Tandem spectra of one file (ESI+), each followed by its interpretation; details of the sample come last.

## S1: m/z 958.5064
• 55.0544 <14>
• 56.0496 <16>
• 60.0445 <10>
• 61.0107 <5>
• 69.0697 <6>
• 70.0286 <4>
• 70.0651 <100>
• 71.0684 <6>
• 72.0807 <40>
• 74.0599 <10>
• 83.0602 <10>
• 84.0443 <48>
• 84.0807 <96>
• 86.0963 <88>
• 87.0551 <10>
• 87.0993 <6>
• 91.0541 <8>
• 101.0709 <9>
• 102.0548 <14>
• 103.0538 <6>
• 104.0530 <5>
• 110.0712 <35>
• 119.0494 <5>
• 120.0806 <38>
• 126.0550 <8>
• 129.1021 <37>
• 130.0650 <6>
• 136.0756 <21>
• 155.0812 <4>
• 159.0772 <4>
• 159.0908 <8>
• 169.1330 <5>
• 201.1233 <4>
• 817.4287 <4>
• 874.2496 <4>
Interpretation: By mass alone: 159.0908 C10H11N2+, 136.0756 C8H10NO+, 130.0650 C9H8N+, 129.1021 C6H13N2O+, 126.0550 C6H8NO2+, 120.0806 C8H10N+, 110.0712 C5H8N3+, 103.0538 C8H7+, 102.0548 C4H8NO2+, 101.0709 C4H9N2O+, 91.0541 C7H7+, 87.0551 C3H7N2O+, 86.0963 C5H12N+, 84.0807 C5H10N+, 84.0443 C4H6NO+, 83.0602 C4H7N2+, 74.0599 C3H8NO+, 72.0807 C4H10N+, 70.0651 C4H8N+, 69.0697 C5H9+, 60.0445 C2H6NO+, 56.0496 C3H6N+, 55.0544 C4H7+. RT = 317 s

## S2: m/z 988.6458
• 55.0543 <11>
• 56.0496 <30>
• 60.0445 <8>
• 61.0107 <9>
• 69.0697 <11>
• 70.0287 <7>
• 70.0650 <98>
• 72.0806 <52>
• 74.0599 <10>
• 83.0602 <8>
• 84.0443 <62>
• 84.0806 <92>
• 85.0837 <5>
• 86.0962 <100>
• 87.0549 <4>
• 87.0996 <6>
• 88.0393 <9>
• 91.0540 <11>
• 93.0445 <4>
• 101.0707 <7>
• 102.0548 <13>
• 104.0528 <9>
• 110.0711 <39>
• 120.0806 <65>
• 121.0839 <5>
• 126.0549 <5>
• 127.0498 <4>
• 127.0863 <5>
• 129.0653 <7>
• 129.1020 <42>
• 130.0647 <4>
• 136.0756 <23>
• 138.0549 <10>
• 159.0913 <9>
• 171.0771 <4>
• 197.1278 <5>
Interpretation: By mass alone: 159.0913 C10H11N2+, 138.0549 C7H8NO2+, 136.0756 C8H10NO+, 129.1020 C6H13N2O+, 129.0653 C5H9N2O2+, 127.0863 C6H11N2O+, 126.0549 C6H8NO2+, 120.0806 C8H10N+, 110.0711 C5H8N3+, 102.0548 C4H8NO2+, 101.0707 C4H9N2O+, 91.0540 C7H7+, 88.0393 C3H6NO2+, 86.0962 C5H12N+, 84.0806 C5H10N+, 84.0443 C4H6NO+, 83.0602 C4H7N2+, 74.0599 C3H8NO+, 72.0806 C4H10N+, 70.0650 C4H8N+, 70.0287 C3H4NO+, 69.0697 C5H9+, 60.0445 C2H6NO+, 56.0496 C3H6N+, 55.0543 C4H7+. RT = 322 s

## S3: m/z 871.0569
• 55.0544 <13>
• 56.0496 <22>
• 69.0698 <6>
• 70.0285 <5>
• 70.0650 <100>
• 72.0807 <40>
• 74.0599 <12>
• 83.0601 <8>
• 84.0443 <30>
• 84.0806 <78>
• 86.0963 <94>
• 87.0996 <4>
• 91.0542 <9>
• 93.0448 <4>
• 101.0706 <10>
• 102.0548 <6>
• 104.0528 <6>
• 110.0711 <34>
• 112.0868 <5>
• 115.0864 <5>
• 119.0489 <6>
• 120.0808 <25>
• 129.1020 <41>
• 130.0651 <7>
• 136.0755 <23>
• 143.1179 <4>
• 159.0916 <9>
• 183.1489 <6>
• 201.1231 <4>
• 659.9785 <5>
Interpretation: By mass alone: 159.0916 C10H11N2+, 136.0755 C8H10NO+, 130.0651 C9H8N+, 129.1020 C6H13N2O+, 120.0808 C8H10N+, 112.0868 C5H10N3+, 110.0711 C5H8N3+, 102.0548 C4H8NO2+, 101.0706 C4H9N2O+, 91.0542 C7H7+, 86.0963 C5H12N+, 84.0806 C5H10N+, 84.0443 C4H6NO+, 83.0601 C4H7N2+, 74.0599 C3H8NO+, 72.0807 C4H10N+, 70.0650 C4H8N+, 70.0285 C3H4NO+, 69.0698 C5H9+, 56.0496 C3H6N+, 55.0544 C4H7+. RT = 309 s

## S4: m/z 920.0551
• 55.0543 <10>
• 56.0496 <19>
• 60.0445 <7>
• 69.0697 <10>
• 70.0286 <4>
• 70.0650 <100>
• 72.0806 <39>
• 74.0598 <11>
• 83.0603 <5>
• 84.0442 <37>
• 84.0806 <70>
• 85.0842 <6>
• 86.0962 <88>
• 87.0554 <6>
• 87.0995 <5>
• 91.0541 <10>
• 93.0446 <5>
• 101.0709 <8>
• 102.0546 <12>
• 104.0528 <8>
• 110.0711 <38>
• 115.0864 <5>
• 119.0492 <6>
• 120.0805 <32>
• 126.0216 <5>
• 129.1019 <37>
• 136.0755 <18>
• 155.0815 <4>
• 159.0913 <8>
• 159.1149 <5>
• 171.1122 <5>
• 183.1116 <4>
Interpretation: By mass alone: 159.0913 C10H11N2+, 136.0755 C8H10NO+, 129.1019 C6H13N2O+, 120.0805 C8H10N+, 115.0864 C5H11N2O+, 110.0711 C5H8N3+, 102.0546 C4H8NO2+, 101.0709 C4H9N2O+, 91.0541 C7H7+, 87.0554 C3H7N2O+, 86.0962 C5H12N+, 84.0806 C5H10N+, 84.0442 C4H6NO+, 74.0598 C3H8NO+, 72.0806 C4H10N+, 70.0650 C4H8N+, 69.0697 C5H9+, 60.0445 C2H6NO+, 56.0496 C3H6N+, 55.0543 C4H7+. RT = 314 s

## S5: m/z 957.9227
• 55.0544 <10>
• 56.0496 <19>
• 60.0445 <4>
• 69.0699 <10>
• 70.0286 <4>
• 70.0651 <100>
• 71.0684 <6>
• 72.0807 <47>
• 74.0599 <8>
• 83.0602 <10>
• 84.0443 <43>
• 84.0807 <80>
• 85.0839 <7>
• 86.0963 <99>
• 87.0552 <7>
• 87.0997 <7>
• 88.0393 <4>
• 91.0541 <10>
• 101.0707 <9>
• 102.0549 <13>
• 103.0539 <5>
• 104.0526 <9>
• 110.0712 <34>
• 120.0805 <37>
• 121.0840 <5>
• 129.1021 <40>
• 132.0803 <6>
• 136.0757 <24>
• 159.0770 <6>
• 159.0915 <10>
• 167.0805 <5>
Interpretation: By mass alone: 159.0915 C10H11N2+, 136.0757 C8H10NO+, 132.0803 C9H10N+, 129.1021 C6H13N2O+, 120.0805 C8H10N+, 110.0712 C5H8N3+, 103.0539 C8H7+, 102.0549 C4H8NO2+, 101.0707 C4H9N2O+, 91.0541 C7H7+, 87.0552 C3H7N2O+, 86.0963 C5H12N+, 84.0807 C5H10N+, 84.0443 C4H6NO+, 83.0602 C4H7N2+, 74.0599 C3H8NO+, 72.0807 C4H10N+, 70.0651 C4H8N+, 69.0699 C5H9+, 56.0496 C3H6N+, 55.0544 C4H7+. RT = 312 s

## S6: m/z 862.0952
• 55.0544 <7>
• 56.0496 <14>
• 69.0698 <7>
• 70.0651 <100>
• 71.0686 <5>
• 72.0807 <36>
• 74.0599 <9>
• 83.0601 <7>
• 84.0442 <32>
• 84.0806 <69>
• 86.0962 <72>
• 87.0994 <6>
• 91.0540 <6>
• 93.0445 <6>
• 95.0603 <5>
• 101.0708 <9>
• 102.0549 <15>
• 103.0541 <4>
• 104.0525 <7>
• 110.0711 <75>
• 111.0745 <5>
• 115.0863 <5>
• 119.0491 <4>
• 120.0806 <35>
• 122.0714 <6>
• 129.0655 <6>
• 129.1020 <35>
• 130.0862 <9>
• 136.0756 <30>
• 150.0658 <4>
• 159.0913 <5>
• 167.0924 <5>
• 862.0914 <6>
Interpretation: By mass alone: 167.0924 C7H11N4O+, 159.0913 C10H11N2+, 136.0756 C8H10NO+, 130.0862 C6H12NO2+, 129.1020 C6H13N2O+, 129.0655 C5H9N2O2+, 120.0806 C8H10N+, 115.0863 C5H11N2O+, 110.0711 C5H8N3+, 102.0549 C4H8NO2+, 101.0708 C4H9N2O+, 93.0445 C5H5N2+, 91.0540 C7H7+, 86.0962 C5H12N+, 84.0806 C5H10N+, 84.0442 C4H6NO+, 83.0601 C4H7N2+, 74.0599 C3H8NO+, 72.0807 C4H10N+, 70.0651 C4H8N+, 69.0698 C5H9+, 56.0496 C3H6N+, 55.0544 C4H7+. RT = 310 s

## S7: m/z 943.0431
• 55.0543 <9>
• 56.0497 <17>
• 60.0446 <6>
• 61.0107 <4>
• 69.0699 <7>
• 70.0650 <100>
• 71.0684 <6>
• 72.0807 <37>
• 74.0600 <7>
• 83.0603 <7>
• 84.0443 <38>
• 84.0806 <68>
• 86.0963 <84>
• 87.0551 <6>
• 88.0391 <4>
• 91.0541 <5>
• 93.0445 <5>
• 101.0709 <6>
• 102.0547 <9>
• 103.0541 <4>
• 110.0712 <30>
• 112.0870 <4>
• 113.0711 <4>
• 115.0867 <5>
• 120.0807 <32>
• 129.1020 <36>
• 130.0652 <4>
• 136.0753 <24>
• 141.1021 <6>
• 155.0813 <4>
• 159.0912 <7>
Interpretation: By mass alone: 159.0912 C10H11N2+, 141.1021 C7H13N2O+, 136.0753 C8H10NO+, 129.1020 C6H13N2O+, 120.0807 C8H10N+, 110.0712 C5H8N3+, 102.0547 C4H8NO2+, 101.0709 C4H9N2O+, 87.0551 C3H7N2O+, 86.0963 C5H12N+, 84.0806 C5H10N+, 84.0443 C4H6NO+, 83.0603 C4H7N2+, 74.0600 C3H8NO+, 72.0807 C4H10N+, 70.0650 C4H8N+, 69.0699 C5H9+, 60.0446 C2H6NO+, 56.0497 C3H6N+, 55.0543 C4H7+. RT = 317 s

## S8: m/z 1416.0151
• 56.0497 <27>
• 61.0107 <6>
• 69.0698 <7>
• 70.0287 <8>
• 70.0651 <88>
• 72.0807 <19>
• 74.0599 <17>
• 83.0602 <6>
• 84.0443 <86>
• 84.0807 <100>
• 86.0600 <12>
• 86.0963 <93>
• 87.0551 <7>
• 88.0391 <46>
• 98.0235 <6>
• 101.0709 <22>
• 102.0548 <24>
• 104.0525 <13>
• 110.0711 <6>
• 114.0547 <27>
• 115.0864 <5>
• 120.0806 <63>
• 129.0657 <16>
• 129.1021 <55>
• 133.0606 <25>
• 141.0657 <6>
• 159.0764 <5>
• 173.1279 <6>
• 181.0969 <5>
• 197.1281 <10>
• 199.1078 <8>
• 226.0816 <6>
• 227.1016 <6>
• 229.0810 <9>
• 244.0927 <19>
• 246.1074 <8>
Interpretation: By mass alone: 159.0764 C6H11N2O3+, 141.0657 C6H9N2O2+, 129.1021 C6H13N2O+, 129.0657 C5H9N2O2+, 120.0806 C8H10N+, 115.0864 C5H11N2O+, 114.0547 C5H8NO2+, 110.0711 C5H8N3+, 102.0548 C4H8NO2+, 101.0709 C4H9N2O+, 98.0235 C4H4NO2+, 88.0391 C3H6NO2+, 87.0551 C3H7N2O+, 86.0963 C5H12N+, 86.0600 C4H8NO+, 84.0807 C5H10N+, 84.0443 C4H6NO+, 83.0602 C4H7N2+, 74.0599 C3H8NO+, 72.0807 C4H10N+, 70.0651 C4H8N+, 70.0287 C3H4NO+, 69.0698 C5H9+, 56.0497 C3H6N+. RT = 318 s

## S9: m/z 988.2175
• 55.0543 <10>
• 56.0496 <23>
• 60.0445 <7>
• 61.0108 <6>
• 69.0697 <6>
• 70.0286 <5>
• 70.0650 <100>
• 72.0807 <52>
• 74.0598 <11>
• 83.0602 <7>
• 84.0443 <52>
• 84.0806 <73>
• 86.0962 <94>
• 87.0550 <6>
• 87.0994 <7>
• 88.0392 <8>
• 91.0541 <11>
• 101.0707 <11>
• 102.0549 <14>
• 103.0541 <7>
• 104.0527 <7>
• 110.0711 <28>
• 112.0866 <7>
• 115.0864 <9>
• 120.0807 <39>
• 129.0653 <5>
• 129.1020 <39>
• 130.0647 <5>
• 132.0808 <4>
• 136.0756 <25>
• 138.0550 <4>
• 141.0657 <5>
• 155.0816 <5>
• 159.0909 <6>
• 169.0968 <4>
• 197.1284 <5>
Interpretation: By mass alone: 159.0909 C10H11N2+, 141.0657 C6H9N2O2+, 136.0756 C8H10NO+, 129.1020 C6H13N2O+, 120.0807 C8H10N+, 115.0864 C5H11N2O+, 112.0866 C5H10N3+, 110.0711 C5H8N3+, 103.0541 C8H7+, 102.0549 C4H8NO2+, 101.0707 C4H9N2O+, 91.0541 C7H7+, 88.0392 C3H6NO2+, 87.0550 C3H7N2O+, 86.0962 C5H12N+, 84.0806 C5H10N+, 84.0443 C4H6NO+, 83.0602 C4H7N2+, 74.0598 C3H8NO+, 72.0807 C4H10N+, 70.0650 C4H8N+, 69.0697 C5H9+, 60.0445 C2H6NO+, 56.0496 C3H6N+, 55.0543 C4H7+. RT = 314 s

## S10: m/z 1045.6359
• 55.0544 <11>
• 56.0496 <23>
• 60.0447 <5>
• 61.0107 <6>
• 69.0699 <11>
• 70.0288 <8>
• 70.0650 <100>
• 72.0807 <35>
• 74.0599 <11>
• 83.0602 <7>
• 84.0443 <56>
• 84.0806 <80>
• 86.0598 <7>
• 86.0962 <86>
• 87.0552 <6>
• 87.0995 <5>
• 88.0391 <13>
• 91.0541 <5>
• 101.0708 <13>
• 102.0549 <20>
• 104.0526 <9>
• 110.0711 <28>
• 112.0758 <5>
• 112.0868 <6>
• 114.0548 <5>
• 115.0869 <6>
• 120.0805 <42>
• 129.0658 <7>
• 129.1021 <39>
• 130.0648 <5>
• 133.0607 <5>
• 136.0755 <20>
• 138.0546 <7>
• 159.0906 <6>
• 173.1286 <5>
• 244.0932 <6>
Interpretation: By mass alone: 138.0546 C7H8NO2+, 136.0755 C8H10NO+, 129.1021 C6H13N2O+, 129.0658 C5H9N2O2+, 120.0805 C8H10N+, 115.0869 C5H11N2O+, 112.0868 C5H10N3+, 110.0711 C5H8N3+, 102.0549 C4H8NO2+, 101.0708 C4H9N2O+, 91.0541 C7H7+, 88.0391 C3H6NO2+, 87.0552 C3H7N2O+, 86.0962 C5H12N+, 86.0598 C4H8NO+, 84.0806 C5H10N+, 84.0443 C4H6NO+, 83.0602 C4H7N2+, 74.0599 C3H8NO+, 72.0807 C4H10N+, 70.0650 C4H8N+, 70.0288 C3H4NO+, 69.0699 C5H9+, 56.0496 C3H6N+, 55.0544 C4H7+. RT = 316 s

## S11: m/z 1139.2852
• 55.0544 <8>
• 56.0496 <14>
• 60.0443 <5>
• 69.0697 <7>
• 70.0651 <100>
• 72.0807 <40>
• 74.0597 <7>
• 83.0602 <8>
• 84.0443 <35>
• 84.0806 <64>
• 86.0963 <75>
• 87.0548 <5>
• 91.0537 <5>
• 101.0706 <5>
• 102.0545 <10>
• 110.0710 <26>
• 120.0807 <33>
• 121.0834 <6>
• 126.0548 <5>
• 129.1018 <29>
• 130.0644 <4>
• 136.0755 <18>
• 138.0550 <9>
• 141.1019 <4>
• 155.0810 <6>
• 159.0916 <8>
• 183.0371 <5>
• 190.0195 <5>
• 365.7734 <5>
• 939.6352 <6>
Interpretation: By mass alone: 159.0916 C10H11N2+, 138.0550 C7H8NO2+, 136.0755 C8H10NO+, 120.0807 C8H10N+, 110.0710 C5H8N3+, 102.0545 C4H8NO2+, 101.0706 C4H9N2O+, 91.0537 C7H7+, 87.0548 C3H7N2O+, 86.0963 C5H12N+, 84.0806 C5H10N+, 84.0443 C4H6NO+, 83.0602 C4H7N2+, 74.0597 C3H8NO+, 72.0807 C4H10N+, 70.0651 C4H8N+, 69.0697 C5H9+, 60.0443 C2H6NO+, 56.0496 C3H6N+, 55.0544 C4H7+. RT = 312 s

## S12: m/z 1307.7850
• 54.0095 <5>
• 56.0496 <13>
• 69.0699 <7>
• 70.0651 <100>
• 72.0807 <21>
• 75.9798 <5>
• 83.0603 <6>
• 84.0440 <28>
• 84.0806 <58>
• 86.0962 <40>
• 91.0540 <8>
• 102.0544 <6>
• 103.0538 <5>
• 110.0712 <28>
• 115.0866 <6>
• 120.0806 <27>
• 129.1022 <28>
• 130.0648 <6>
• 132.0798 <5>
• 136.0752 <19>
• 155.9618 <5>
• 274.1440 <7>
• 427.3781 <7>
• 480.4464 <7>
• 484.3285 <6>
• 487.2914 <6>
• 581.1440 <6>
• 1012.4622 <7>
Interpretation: By mass alone: 130.0648 C9H8N+, 129.1022 C6H13N2O+, 120.0806 C8H10N+, 115.0866 C5H11N2O+, 110.0712 C5H8N3+, 103.0538 C8H7+, 102.0544 C4H8NO2+, 91.0540 C7H7+, 86.0962 C5H12N+, 84.0806 C5H10N+, 84.0440 C4H6NO+, 83.0603 C4H7N2+, 72.0807 C4H10N+, 70.0651 C4H8N+, 69.0699 C5H9+, 56.0496 C3H6N+. RT = 309 s

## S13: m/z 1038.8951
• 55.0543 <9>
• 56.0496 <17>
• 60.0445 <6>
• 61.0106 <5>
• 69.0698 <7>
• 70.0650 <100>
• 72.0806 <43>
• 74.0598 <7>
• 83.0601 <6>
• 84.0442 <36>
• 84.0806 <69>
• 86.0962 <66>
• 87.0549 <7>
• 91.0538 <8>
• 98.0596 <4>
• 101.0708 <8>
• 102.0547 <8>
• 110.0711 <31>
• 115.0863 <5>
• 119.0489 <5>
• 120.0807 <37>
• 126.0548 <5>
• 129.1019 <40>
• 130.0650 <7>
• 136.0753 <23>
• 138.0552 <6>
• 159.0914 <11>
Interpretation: By mass alone: 159.0914 C10H11N2+, 138.0552 C7H8NO2+, 130.0650 C9H8N+, 129.1019 C6H13N2O+, 126.0548 C6H8NO2+, 120.0807 C8H10N+, 115.0863 C5H11N2O+, 110.0711 C5H8N3+, 102.0547 C4H8NO2+, 101.0708 C4H9N2O+, 91.0538 C7H7+, 87.0549 C3H7N2O+, 86.0962 C5H12N+, 84.0806 C5H10N+, 84.0442 C4H6NO+, 83.0601 C4H7N2+, 74.0598 C3H8NO+, 72.0806 C4H10N+, 70.0650 C4H8N+, 69.0698 C5H9+, 60.0445 C2H6NO+, 56.0496 C3H6N+, 55.0543 C4H7+. RT = 309 s

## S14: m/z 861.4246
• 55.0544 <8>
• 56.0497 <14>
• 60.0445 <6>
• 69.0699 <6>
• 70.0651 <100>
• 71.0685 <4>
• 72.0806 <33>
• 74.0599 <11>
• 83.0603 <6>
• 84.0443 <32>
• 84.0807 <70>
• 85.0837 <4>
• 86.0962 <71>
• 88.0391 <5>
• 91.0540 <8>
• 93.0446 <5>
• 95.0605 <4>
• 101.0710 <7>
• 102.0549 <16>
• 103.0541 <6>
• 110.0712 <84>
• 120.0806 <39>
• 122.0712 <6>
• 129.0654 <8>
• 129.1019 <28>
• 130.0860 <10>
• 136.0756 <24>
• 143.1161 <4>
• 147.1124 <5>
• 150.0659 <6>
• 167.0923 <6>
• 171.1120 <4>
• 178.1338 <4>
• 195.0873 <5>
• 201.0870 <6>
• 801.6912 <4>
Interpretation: By mass alone: 147.1124 C6H15N2O2+, 136.0756 C8H10NO+, 130.0860 C6H12NO2+, 129.1019 C6H13N2O+, 129.0654 C5H9N2O2+, 122.0712 C6H8N3+, 120.0806 C8H10N+, 110.0712 C5H8N3+, 103.0541 C8H7+, 102.0549 C4H8NO2+, 101.0710 C4H9N2O+, 91.0540 C7H7+, 86.0962 C5H12N+, 84.0807 C5H10N+, 84.0443 C4H6NO+, 83.0603 C4H7N2+, 74.0599 C3H8NO+, 72.0806 C4H10N+, 70.0651 C4H8N+, 69.0699 C5H9+, 60.0445 C2H6NO+, 56.0497 C3H6N+, 55.0544 C4H7+. RT = 318 s

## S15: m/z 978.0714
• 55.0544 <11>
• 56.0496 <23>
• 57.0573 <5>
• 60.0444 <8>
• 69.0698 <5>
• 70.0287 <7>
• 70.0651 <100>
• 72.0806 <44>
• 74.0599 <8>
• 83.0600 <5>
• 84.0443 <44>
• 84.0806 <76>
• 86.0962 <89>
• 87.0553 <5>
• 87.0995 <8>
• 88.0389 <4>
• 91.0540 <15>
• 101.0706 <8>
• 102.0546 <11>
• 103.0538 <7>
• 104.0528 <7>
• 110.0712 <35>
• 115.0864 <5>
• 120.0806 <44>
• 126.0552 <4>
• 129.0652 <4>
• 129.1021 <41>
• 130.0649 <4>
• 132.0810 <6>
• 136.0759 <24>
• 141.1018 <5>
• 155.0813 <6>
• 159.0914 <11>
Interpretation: By mass alone: 159.0914 C10H11N2+, 155.0813 C7H11N2O2+, 136.0759 C8H10NO+, 132.0810 C9H10N+, 129.1021 C6H13N2O+, 120.0806 C8H10N+, 115.0864 C5H11N2O+, 110.0712 C5H8N3+, 103.0538 C8H7+, 102.0546 C4H8NO2+, 101.0706 C4H9N2O+, 91.0540 C7H7+, 87.0553 C3H7N2O+, 86.0962 C5H12N+, 84.0806 C5H10N+, 84.0443 C4H6NO+, 74.0599 C3H8NO+, 72.0806 C4H10N+, 70.0651 C4H8N+, 70.0287 C3H4NO+, 69.0698 C5H9+, 60.0444 C2H6NO+, 56.0496 C3H6N+, 55.0544 C4H7+. RT = 315 s

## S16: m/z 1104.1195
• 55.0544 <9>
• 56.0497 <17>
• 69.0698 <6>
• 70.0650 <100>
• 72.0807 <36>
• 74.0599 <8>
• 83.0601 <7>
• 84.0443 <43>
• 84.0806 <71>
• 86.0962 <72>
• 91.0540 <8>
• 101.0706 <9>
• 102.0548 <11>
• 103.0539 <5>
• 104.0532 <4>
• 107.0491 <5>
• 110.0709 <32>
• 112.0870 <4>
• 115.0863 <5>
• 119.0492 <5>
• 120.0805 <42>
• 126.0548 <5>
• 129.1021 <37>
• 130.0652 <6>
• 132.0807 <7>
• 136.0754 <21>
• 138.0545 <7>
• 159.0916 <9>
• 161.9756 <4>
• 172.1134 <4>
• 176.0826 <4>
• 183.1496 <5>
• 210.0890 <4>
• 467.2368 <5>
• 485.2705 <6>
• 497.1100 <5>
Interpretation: By mass alone: 159.0916 C10H11N2+, 136.0754 C8H10NO+, 132.0807 C9H10N+, 130.0652 C9H8N+, 129.1021 C6H13N2O+, 120.0805 C8H10N+, 110.0709 C5H8N3+, 102.0548 C4H8NO2+, 101.0706 C4H9N2O+, 91.0540 C7H7+, 86.0962 C5H12N+, 84.0806 C5H10N+, 84.0443 C4H6NO+, 83.0601 C4H7N2+, 74.0599 C3H8NO+, 72.0807 C4H10N+, 70.0650 C4H8N+, 69.0698 C5H9+, 56.0497 C3H6N+, 55.0544 C4H7+. RT = 315 s

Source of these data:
Sample origin: Mus musculus
Acquired on: Q Exactive
Title: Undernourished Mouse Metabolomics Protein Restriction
